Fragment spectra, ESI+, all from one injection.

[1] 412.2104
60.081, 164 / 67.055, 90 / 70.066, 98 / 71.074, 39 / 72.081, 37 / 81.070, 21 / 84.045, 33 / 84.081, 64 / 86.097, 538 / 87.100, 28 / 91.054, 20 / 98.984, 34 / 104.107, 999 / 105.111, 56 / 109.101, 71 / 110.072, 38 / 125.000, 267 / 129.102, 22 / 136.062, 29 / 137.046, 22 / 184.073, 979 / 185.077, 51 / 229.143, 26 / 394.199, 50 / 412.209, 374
Tentatively the lipid LPC 9:1;O (C17H34NO8P, [M+H]+). RT = 2.2 min.
Fragment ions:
- 60.081 C3H10N+
- 67.055 C5H7+
- 70.066 C4H8N+
- 84.081 C5H10N+
- 86.097 C5H12N+
- 104.107 C5H14NO+
- 109.101 C8H13+
- 125.000 C2H6O4P+
- 184.073 C5H15NO4P+
- 394.199 C17H33NO7P+ (loss of H2O)
- 412.209 C17H35NO8P+ (precursor)

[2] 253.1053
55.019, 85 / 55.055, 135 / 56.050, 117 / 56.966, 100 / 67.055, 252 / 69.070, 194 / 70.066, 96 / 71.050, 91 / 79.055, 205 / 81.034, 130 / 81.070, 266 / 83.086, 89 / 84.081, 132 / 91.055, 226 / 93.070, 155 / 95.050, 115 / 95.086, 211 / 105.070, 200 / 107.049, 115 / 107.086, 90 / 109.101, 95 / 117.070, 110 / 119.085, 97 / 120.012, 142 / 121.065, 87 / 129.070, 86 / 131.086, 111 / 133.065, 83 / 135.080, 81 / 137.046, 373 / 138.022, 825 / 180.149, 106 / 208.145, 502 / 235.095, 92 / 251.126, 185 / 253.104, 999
Neutral losses: H2O to 235.095. Low-mass fragments fit 131.086 C10H11+, 129.070 C10H9+, 121.065 C8H9O+, 119.085 C9H11+, 117.070 C9H9+, 109.101 C8H13+, 107.086 C8H11+, 95.086 C7H11+, 95.050 C6H7O+, 93.070 C7H9+, 91.055 C7H7+, 84.081 C5H10N+, 83.086 C6H11+, 81.070 C6H9+, 81.034 C5H5O+, 79.055 C6H7+, 71.050 C4H7O+, 70.066 C4H8N+, 69.070 C5H9+, 67.055 C5H7+, 56.050 C3H6N+, 55.055 C4H7+, 55.019 C3H3O+. RT = 2.2 min

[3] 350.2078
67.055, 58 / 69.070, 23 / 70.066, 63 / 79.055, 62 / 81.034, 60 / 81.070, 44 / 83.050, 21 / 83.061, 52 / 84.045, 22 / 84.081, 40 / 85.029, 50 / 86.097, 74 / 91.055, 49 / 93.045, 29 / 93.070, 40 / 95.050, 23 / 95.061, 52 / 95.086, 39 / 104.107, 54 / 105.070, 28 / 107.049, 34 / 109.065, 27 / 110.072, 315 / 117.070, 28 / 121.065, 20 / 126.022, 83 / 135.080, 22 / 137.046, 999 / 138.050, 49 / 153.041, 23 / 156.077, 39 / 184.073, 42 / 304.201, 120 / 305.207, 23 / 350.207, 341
Low-mass fragments fit 110.072 C5H8N3+, 104.107 C5H14NO+, 95.061 C5H7N2+, 86.097 C5H12N+, 85.029 C4H5O2+, 83.061 C4H7N2+, 81.034 C5H5O+, 79.055 C6H7+, 70.066 C4H8N+, 67.055 C5H7+. RT = 2.2 min

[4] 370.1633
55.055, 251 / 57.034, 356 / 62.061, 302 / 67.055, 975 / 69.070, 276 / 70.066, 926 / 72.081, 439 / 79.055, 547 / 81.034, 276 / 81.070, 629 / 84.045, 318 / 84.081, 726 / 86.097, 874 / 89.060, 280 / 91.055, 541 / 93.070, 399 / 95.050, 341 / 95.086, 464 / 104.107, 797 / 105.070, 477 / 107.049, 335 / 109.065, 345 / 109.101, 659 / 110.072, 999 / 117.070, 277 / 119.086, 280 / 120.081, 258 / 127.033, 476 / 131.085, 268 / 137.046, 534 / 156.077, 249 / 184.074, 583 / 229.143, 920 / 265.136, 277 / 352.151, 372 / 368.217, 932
Tentative composition C14H29NO8P+. A better scan would help confirm this. RT = 2.2 min.
Fragment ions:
- 55.055 C4H7+
- 57.034 C3H5O+
- 62.061 C2H8NO+
- 67.055 C5H7+
- 69.070 C5H9+
- 70.066 C4H8N+
- 72.081 C4H10N+
- 79.055 C6H7+
- 81.034 C5H5O+
- 81.070 C6H9+
- 84.045 C4H6NO+
- 84.081 C5H10N+
- 86.097 C5H12N+
- 89.060 C4H9O2+
- 91.055 C7H7+
- 93.070 C7H9+
- 95.050 C6H7O+
- 95.086 C7H11+
- 104.107 C5H14NO+
- 105.070 C8H9+
- 107.049 C7H7O+
- 109.065 C7H9O+
- 109.101 C8H13+
- 117.070 C9H9+
- 119.086 C9H11+
- 120.081 C8H10N+
- 131.085 C10H11+
- 137.046 C4H9O5+
- 184.074 C5H15NO4P+ (loss of C9H14O4)
- 229.143 C12H21O4+ (loss of C2H8NO4P)

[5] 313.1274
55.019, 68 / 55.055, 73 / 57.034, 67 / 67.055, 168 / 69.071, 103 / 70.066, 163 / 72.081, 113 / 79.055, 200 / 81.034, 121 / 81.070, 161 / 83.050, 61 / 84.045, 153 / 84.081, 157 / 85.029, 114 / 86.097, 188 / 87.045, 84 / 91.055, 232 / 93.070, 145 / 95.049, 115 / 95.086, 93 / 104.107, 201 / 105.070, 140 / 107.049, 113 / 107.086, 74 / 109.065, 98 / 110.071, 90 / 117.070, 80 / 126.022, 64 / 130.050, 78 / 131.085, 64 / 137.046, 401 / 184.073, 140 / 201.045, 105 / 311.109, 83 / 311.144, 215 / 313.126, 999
Low-mass fragments fit 131.085 C10H11+, 130.050 C5H8NO3+, 117.070 C9H9+, 110.071 C5H8N3+, 109.065 C7H9O+, 107.086 C8H11+, 107.049 C7H7O+, 105.070 C8H9+, 104.107 C5H14NO+, 95.086 C7H11+, 95.049 C6H7O+, 93.070 C7H9+, 91.055 C7H7+, 87.045 C4H7O2+, 86.097 C5H12N+, 85.029 C4H5O2+, 84.081 C5H10N+, 84.045 C4H6NO+, 83.050 C5H7O+, 81.070 C6H9+, 81.034 C5H5O+, 79.055 C6H7+, 72.081 C4H10N+, 70.066 C4H8N+, 69.071 C5H9+, 67.055 C5H7+, 57.034 C3H5O+, 55.055 C4H7+, 55.019 C3H3O+. RT = 2.2 min

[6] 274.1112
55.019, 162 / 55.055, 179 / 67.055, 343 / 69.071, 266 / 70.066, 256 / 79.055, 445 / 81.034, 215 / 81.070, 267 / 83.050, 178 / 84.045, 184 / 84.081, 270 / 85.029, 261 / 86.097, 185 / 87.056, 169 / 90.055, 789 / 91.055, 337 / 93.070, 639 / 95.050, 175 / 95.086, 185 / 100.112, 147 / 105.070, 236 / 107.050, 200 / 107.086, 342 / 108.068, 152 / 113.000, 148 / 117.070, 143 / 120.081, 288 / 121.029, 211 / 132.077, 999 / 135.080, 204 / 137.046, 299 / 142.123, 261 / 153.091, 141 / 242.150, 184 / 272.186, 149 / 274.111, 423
Low-mass fragments fit 120.081 C8H10N+, 117.070 C9H9+, 107.086 C8H11+, 107.050 C7H7O+, 105.070 C8H9+, 100.112 C6H14N+, 95.086 C7H11+, 95.050 C6H7O+, 93.070 C7H9+, 91.055 C7H7+, 90.055 C3H8NO2+, 87.056 C3H7N2O+, 86.097 C5H12N+, 85.029 C4H5O2+, 84.081 C5H10N+, 84.045 C4H6NO+, 83.050 C5H7O+, 81.070 C6H9+, 81.034 C5H5O+, 79.055 C6H7+, 70.066 C4H8N+, 69.071 C5H9+, 67.055 C5H7+, 55.055 C4H7+, 55.019 C3H3O+. RT = 2.2 min

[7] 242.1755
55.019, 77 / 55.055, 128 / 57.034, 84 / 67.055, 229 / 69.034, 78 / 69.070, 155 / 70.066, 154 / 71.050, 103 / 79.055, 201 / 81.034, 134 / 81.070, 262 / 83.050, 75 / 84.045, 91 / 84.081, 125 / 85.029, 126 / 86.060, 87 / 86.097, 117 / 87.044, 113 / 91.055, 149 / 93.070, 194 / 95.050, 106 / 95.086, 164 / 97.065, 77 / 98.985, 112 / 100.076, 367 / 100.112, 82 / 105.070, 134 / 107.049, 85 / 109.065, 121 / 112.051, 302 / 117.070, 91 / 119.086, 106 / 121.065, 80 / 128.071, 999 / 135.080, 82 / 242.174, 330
Tentative composition C13H24NO3+. A better scan would help confirm this. RT = 2.2 min.
Fragment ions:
- 55.019 C3H3O+ (loss of C10H21NO2)
- 55.055 C4H7+ (loss of C9H17NO3)
- 57.034 C3H5O+ (loss of C10H19NO2)
- 67.055 C5H7+ (loss of C8H17NO3)
- 69.034 C4H5O+ (loss of C9H19NO2)
- 69.070 C5H9+ (loss of C8H15NO3)
- 70.066 C4H8N+ (loss of C9H16O3)
- 71.050 C4H7O+ (loss of C9H17NO2)
- 79.055 C6H7+ (loss of C7H17NO3)
- 81.034 C5H5O+ (loss of C8H19NO2)
- 81.070 C6H9+ (loss of C7H15NO3)
- 83.050 C5H7O+ (loss of C8H17NO2)
- 84.045 C4H6NO+ (loss of C9H18O2)
- 84.081 C5H10N+ (loss of C8H14O3)
- 85.029 C4H5O2+ (loss of C9H19NO)
- 86.060 C4H8NO+ (loss of C9H16O2)
- 86.097 C5H12N+ (loss of C8H12O3)
- 87.044 C4H7O2+ (loss of C9H17NO)
- 91.055 C7H7+ (loss of C6H17NO3)
- 93.070 C7H9+ (loss of C6H15NO3)
- 95.050 C6H7O+ (loss of C7H17NO2)
- 95.086 C7H11+ (loss of C6H13NO3)
- 97.065 C6H9O+ (loss of C7H15NO2)
- 100.076 C5H10NO+ (loss of C8H14O2)
- 100.112 C6H14N+ (loss of C7H10O3)
- 105.070 C8H9+ (loss of C5H15NO3)
- 107.049 C7H7O+ (loss of C6H17NO2)
- 109.065 C7H9O+ (loss of C6H15NO2)
- 117.070 C9H9+ (loss of C4H15NO3)
- 119.086 C9H11+ (loss of C4H13NO3)
- 121.065 C8H9O+ (loss of C5H15NO2)
- 128.071 C6H10NO2+ (loss of C7H14O)
- 242.174 C13H24NO3+ (precursor)

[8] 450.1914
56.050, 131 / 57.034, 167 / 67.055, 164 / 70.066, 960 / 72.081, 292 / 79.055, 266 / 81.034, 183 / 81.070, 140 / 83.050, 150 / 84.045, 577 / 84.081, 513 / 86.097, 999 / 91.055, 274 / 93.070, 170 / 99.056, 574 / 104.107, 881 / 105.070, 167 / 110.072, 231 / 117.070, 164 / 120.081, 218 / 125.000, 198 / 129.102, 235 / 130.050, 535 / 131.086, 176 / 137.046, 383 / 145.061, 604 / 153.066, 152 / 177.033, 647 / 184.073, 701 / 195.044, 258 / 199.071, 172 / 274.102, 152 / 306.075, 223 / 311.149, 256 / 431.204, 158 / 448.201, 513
Low-mass fragments fit 145.061 C5H9N2O3+, 131.086 C10H11+, 130.050 C5H8NO3+, 120.081 C8H10N+, 117.070 C9H9+, 110.072 C5H8N3+, 105.070 C8H9+, 104.107 C5H14NO+, 99.056 C4H7N2O+, 93.070 C7H9+, 91.055 C7H7+, 86.097 C5H12N+, 84.081 C5H10N+, 84.045 C4H6NO+, 83.050 C5H7O+, 81.070 C6H9+, 81.034 C5H5O+, 79.055 C6H7+, 72.081 C4H10N+, 70.066 C4H8N+, 67.055 C5H7+, 57.034 C3H5O+, 56.050 C3H6N+. RT = 2.2 min

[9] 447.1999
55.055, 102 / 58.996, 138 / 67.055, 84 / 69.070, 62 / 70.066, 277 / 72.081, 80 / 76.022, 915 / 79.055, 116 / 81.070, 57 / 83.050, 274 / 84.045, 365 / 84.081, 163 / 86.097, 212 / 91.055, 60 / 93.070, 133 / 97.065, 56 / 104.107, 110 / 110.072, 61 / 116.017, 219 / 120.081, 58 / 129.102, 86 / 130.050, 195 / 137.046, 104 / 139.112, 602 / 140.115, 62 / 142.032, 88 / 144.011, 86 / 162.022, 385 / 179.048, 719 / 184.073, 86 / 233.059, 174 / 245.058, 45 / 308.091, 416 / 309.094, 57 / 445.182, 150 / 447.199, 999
Low-mass fragments fit 130.050 C5H8NO3+, 120.081 C8H10N+, 110.072 C5H8N3+, 104.107 C5H14NO+, 97.065 C6H9O+, 93.070 C7H9+, 91.055 C7H7+, 86.097 C5H12N+, 84.081 C5H10N+, 84.045 C4H6NO+, 83.050 C5H7O+, 81.070 C6H9+, 79.055 C6H7+, 72.081 C4H10N+, 70.066 C4H8N+, 69.070 C5H9+, 67.055 C5H7+, 55.055 C4H7+. RT = 2.2 min

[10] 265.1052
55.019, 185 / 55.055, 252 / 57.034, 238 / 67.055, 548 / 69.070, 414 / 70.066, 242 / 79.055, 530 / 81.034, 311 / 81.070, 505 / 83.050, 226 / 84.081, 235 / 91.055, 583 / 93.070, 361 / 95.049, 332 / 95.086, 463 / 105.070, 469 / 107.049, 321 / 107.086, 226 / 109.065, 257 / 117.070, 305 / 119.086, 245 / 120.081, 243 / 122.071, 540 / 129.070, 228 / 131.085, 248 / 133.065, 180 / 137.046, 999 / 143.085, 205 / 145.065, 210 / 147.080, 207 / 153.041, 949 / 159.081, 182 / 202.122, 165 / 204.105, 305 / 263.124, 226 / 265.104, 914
Low-mass fragments fit 143.085 C11H11+, 131.085 C10H11+, 129.070 C10H9+, 122.071 C6H8N3+, 120.081 C8H10N+, 119.086 C9H11+, 117.070 C9H9+, 109.065 C7H9O+, 107.086 C8H11+, 107.049 C7H7O+, 105.070 C8H9+, 95.086 C7H11+, 95.049 C6H7O+, 93.070 C7H9+, 91.055 C7H7+, 84.081 C5H10N+, 83.050 C5H7O+, 81.070 C6H9+, 81.034 C5H5O+, 79.055 C6H7+, 70.066 C4H8N+, 69.070 C5H9+, 67.055 C5H7+, 57.034 C3H5O+, 55.055 C4H7+, 55.019 C3H3O+. RT = 2.3 min

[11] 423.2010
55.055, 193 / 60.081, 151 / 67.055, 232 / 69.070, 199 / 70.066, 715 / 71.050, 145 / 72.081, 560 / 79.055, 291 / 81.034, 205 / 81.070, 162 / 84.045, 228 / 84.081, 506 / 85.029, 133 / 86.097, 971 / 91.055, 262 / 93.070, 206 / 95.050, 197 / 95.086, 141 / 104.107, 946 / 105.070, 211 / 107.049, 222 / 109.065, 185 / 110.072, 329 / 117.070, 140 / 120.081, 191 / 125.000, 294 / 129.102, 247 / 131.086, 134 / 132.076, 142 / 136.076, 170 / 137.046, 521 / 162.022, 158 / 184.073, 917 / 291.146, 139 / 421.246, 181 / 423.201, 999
Low-mass fragments fit 131.086 C10H11+, 120.081 C8H10N+, 117.070 C9H9+, 110.072 C5H8N3+, 109.065 C7H9O+, 107.049 C7H7O+, 105.070 C8H9+, 104.107 C5H14NO+, 95.086 C7H11+, 95.050 C6H7O+, 93.070 C7H9+, 91.055 C7H7+, 86.097 C5H12N+, 85.029 C4H5O2+, 84.081 C5H10N+, 84.045 C4H6NO+, 81.070 C6H9+, 81.034 C5H5O+, 79.055 C6H7+, 72.081 C4H10N+, 71.050 C4H7O+, 70.066 C4H8N+, 69.070 C5H9+, 67.055 C5H7+, 60.081 C3H10N+, 55.055 C4H7+. RT = 2.3 min

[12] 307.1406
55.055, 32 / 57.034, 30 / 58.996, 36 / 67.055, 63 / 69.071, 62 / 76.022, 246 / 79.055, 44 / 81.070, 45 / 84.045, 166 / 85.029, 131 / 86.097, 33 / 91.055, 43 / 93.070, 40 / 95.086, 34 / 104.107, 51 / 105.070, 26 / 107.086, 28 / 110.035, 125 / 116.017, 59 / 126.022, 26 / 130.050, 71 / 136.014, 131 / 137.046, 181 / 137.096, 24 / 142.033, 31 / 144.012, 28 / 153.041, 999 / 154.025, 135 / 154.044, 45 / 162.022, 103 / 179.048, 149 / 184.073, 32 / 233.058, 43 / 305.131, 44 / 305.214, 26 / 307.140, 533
Low-mass fragments fit 130.050 C5H8NO3+, 110.035 C4H4N3O+, 104.107 C5H14NO+, 85.029 C4H5O2+, 84.045 C4H6NO+, 69.071 C5H9+, 67.055 C5H7+. RT = 2.3 min

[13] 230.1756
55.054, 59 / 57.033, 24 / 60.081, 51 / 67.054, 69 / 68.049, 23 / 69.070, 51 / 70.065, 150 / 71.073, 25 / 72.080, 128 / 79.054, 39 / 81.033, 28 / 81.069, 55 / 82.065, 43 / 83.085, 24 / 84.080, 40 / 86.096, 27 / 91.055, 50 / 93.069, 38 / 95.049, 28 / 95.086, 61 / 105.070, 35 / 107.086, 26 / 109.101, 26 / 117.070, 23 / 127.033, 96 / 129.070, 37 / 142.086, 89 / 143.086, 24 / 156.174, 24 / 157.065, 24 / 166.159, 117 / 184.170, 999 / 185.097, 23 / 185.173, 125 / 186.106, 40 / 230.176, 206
Likely formula C12H23NO3 ([M+H]+, ion C12H24NO3+). RT = 2.3 min.
Fragment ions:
- 55.054 C4H7+ (loss of C8H17NO3)
- 60.081 C3H10N+ (loss of C9H14O3)
- 67.054 C5H7+ (loss of C7H17NO3)
- 69.070 C5H9+ (loss of C7H15NO3)
- 70.065 C4H8N+ (loss of C8H16O3)
- 72.080 C4H10N+ (loss of C8H14O3)
- 81.069 C6H9+ (loss of C6H15NO3)
- 82.065 C5H8N+ (loss of C7H16O3)
- 91.055 C7H7+ (loss of C5H17NO3)
- 95.086 C7H11+ (loss of C5H13NO3)
- 142.086 C7H12NO2+ (loss of C5H12O)
- 166.159 C11H20N+ (loss of CH2O2 + H2O)
- 184.170 C11H22NO+ (loss of CH2O2)
- 230.176 C12H24NO3+ (precursor)

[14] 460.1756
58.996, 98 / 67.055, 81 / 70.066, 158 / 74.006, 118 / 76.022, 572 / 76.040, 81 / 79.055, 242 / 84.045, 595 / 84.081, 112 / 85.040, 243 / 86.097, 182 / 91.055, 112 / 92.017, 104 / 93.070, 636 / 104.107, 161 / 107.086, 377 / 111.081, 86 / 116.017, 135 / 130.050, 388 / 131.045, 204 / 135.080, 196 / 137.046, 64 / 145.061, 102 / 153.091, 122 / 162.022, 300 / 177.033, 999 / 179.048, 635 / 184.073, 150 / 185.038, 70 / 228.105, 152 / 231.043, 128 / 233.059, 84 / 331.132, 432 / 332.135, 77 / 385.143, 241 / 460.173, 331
Tentative composition C19H30N3O8S+. RT = 2.3 min.
Ranked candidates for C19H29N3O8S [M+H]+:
- CCC=CC=CC(CC(=O)O)SCC(NC(=O)CCC(N)C(=O)O)C(=O)NCC(=O)O (in silico), p=18%
- other, p=82%
Fragment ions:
- 58.996 C2H3S+
- 67.055 C5H7+
- 70.066 C4H8N+
- 74.006 C2H4NS+
- 76.022 C2H6NS+
- 76.040 C2H6NO2+
- 79.055 C6H7+
- 84.045 C4H6NO+
- 84.081 C5H10N+
- 85.040 C3H5N2O+
- 86.097 C5H12N+
- 91.055 C7H7+
- 92.017 C2H6NOS+
- 93.070 C7H9+
- 104.107 C5H14NO+
- 107.086 C8H11+
- 111.081 C7H11O+
- 116.017 C4H6NOS+
- 130.050 C5H8NO3+
- 131.045 C4H7N2O3+
- 135.080 C9H11O+
- 137.046 C4H9O5+
- 145.061 C5H9N2O3+
- 153.091 C9H13O2+
- 162.022 C5H8NO3S+
- 185.038 C7H9N2O2S+
- 228.105 C11H18NO2S+
- 385.143 C17H25N2O6S+ (loss of C2H5NO2)
- 460.173 C19H30N3O8S+ (precursor)

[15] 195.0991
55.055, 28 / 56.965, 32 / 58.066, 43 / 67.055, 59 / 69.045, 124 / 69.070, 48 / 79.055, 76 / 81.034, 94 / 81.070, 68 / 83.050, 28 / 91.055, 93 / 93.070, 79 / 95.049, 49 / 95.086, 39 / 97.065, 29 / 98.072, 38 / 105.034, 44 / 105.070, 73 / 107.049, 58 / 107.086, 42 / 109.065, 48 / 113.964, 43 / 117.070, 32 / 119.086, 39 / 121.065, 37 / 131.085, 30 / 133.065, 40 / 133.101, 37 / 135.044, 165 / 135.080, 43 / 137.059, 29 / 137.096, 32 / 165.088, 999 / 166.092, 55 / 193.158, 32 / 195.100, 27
Tentative composition C9H16NaO3+. This spectrum alone may not be enough to confirm it. RT = 2.3 min.
Fragment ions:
- 67.055 C5H7+ (loss of C4H9NaO3)
- 69.070 C5H9+ (loss of C4H7NaO3)
- 79.055 C6H7+ (loss of C3H9NaO3)
- 81.034 C5H5O+ (loss of C4H11NaO2)
- 81.070 C6H9+ (loss of C3H7NaO3)
- 91.055 C7H7+ (loss of C2H9NaO3)
- 93.070 C7H9+ (loss of C2H7NaO3)
- 95.049 C6H7O+ (loss of C3H9NaO2)
- 105.070 C8H9+ (loss of CH7NaO3)
- 107.049 C7H7O+ (loss of C2H9NaO2)
- 107.086 C8H11+ (loss of CH5NaO3)
- 109.065 C7H9O+ (loss of C2H7NaO2)
- 135.080 C9H11O+ (loss of H5NaO2)
- 165.088 C8H14NaO2+ (loss of CH2O)
- 195.100 C9H16NaO3+ (precursor)

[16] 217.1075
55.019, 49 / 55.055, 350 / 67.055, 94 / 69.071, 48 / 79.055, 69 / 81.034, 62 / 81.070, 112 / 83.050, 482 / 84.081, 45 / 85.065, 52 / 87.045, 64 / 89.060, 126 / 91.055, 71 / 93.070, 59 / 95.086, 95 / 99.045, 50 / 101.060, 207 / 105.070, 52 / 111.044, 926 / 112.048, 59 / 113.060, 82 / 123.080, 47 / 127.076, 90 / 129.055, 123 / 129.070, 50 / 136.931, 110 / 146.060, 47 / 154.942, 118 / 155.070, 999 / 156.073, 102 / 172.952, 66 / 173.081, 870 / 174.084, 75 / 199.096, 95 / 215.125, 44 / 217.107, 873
Tentatively Lactone G (AA-DEG), O=C1CCCCC(=O)OCCOCCO1 or a related isomer (C10H16O5, [M+H]+). RT = 2.3 min.
Ranked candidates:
- Lactone G (AA-DEG), O=C1CCCCC(=O)OCCOCCO1 as [M+H]+, p=30%
- bis(2-hydroxyethyl) hexanedioate, O=C(CCCCC(=O)OCCO)OCCO as [M+H-H2O]+, p=21%
- other, p=49%
Fragment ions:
- 55.019 C3H3O+ (loss of C7H14O4)
- 55.055 C4H7+ (loss of C6H10O5)
- 67.055 C5H7+ (loss of C5H10O5)
- 69.071 C5H9+ (loss of C5H8O5)
- 79.055 C6H7+ (loss of C4H10O5)
- 81.034 C5H5O+ (loss of C5H12O4)
- 81.070 C6H9+ (loss of C4H8O5)
- 83.050 C5H7O+ (loss of C5H10O4)
- 85.065 C5H9O+ (loss of C5H8O4)
- 87.045 C4H7O2+ (loss of C6H10O3)
- 89.060 C4H9O2+ (loss of C6H8O3)
- 91.055 C7H7+ (loss of C3H10O5)
- 93.070 C7H9+ (loss of C3H8O5)
- 95.086 C7H11+ (loss of C3H6O5)
- 99.045 C5H7O2+ (loss of C5H10O3)
- 101.060 C5H9O2+ (loss of C5H8O3)
- 105.070 C8H9+ (loss of C2H8O5)
- 111.044 C6H7O2+ (loss of C4H10O3)
- 113.060 C6H9O2+ (loss of C4H8O3)
- 123.080 C8H11O+ (loss of C2H6O4)
- 127.076 C7H11O2+ (loss of C3H6O3)
- 129.055 C6H9O3+ (loss of C4H8O2)
- 155.070 C8H11O3+ (loss of C2H6O2)
- 173.081 C8H13O4+ (loss of C2H4O)
- 199.096 C10H15O4+ (loss of H2O)
- 217.107 C10H17O5+ (precursor)

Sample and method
Sample origin: Mus musculus
Mass spectrometer: Q Exactive
Latitude and longitude as deposited: 35.19 N, 97.44 W
Material: heart slices
Extract: methanol-water (1:1)
Method: C8 column, positive mode, Q Exactive
Treatment: carnitine
Dataset: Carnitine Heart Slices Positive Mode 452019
